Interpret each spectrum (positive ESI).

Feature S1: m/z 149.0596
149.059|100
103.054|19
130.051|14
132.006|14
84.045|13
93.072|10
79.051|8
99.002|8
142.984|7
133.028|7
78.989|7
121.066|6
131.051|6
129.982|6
Ion C9H9O2+, likely [M+H]+ of C9H8O2; structure open. Retention time: 32 s.

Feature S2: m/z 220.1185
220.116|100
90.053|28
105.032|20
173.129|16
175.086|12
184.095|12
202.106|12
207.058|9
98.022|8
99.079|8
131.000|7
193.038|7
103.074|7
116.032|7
[M+H]+ of C9H17NO5; best candidate, uncertain: pantothenic acid, CC(C)(CO)C(O)C(=O)NCCC(=O)O. Retention time: 35 s.

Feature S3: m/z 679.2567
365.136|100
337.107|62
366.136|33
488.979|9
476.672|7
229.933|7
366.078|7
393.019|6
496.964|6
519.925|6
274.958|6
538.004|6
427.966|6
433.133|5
[2M+H]+ of C15H21N3O4S; best candidate, uncertain: CC1(C)SC(CNC(=O)C(N)c2ccc(O)cc2)NC1C(=O)O. This ion alone may not settle the call. Confidence 0.52. Retention time: 37 s.

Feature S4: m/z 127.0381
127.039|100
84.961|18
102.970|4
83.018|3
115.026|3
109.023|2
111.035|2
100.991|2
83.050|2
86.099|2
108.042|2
Tentative composition C6H7O3+. This scan alone may not settle the call. Retention time: 39 s.

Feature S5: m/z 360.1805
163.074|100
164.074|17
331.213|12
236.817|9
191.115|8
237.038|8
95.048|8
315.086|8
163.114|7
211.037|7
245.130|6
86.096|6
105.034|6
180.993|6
Tentative composition C20H26NO5+. Some main peaks are unassigned, so the spectrum may be mixed. Retention time: 42 s.

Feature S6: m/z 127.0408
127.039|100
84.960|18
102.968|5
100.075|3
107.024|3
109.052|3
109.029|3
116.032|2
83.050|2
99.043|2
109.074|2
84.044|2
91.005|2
Likely inorganic or metal-containing ion. This scan alone may not settle the call. Confidence 0.73. Retention time: 43 s.

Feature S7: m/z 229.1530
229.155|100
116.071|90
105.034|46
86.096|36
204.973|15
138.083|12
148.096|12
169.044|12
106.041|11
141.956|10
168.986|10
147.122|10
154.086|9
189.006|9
Ion C11H21N2O3+, likely [M+H]+ of C11H20N2O3; structure open. Likely class: Carboxylic acids and derivatives. This scan alone may not settle the call. Confidence 0.78. Retention time: 49 s.
Peaks:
86.096 = C5H12N+
105.034 = C7H5O+
116.071 = C5H10NO2+
148.096 = C6H14NO3+ (C5H7N lost)
154.086 = C8H12NO2+ (C3H9NO lost)
229.155 = precursor
Chance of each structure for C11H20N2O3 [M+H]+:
H-Ile-Pro-OH, CCC(C)C(N)C(=O)N1CCCC1C(=O)O: 9%
Leucylproline, CC(C)CC(N)C(=O)N1CCCC1C(=O)O: 7%
something else: 84%

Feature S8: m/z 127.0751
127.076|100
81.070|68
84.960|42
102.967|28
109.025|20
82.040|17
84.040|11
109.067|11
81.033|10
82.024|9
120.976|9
Ion C7H11O2+, likely [M+H]+ of C7H10O2; structure open. Retention time: 50 s.

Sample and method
Species: Homo sapiens
Acquired on: impact
Study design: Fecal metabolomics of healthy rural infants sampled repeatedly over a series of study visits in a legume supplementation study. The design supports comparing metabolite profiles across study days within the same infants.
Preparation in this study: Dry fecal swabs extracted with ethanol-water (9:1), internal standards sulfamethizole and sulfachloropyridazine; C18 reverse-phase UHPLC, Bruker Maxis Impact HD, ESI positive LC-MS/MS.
Material: feces
Method: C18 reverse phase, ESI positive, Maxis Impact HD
Clinical group: healthy
Time: day 6
Extract: ethanol-water (9:1)
Title: Malawi Legume Study
Accession: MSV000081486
